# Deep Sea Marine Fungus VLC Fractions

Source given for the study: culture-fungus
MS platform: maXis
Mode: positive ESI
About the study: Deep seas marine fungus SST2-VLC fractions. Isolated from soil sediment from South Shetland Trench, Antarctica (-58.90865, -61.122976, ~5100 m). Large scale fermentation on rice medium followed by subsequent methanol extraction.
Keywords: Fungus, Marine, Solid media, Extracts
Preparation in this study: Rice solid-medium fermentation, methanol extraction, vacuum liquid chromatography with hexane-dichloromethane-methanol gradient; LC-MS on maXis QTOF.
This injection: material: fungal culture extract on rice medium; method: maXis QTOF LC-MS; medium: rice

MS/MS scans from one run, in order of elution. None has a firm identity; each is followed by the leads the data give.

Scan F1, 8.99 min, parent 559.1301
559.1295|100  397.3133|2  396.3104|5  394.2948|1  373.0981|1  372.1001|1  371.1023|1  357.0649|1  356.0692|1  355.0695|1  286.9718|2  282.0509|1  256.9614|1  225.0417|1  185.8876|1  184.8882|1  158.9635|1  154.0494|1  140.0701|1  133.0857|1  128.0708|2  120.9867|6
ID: Small ions: 154.0494 C7H8NO3+, 140.0701 C7H10NO2+, 133.0857 C6H13O3+. Formula: undetermined. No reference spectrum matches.

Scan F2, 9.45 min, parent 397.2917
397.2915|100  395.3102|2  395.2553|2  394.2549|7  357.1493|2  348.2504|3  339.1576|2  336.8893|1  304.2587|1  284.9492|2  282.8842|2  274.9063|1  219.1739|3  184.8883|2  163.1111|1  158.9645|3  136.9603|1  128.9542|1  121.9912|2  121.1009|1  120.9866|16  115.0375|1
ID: Small ions: 163.1111 C11H15O+, 121.1009 C9H13+. Formula: undetermined. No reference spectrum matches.

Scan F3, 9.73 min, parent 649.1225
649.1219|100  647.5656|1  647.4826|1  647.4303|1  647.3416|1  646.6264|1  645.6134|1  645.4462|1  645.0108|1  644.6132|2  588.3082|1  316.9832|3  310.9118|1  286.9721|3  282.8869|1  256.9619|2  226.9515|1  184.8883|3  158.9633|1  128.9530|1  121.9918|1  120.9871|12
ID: Likely inorganic or metal-containing ion. Confidence 0.80.
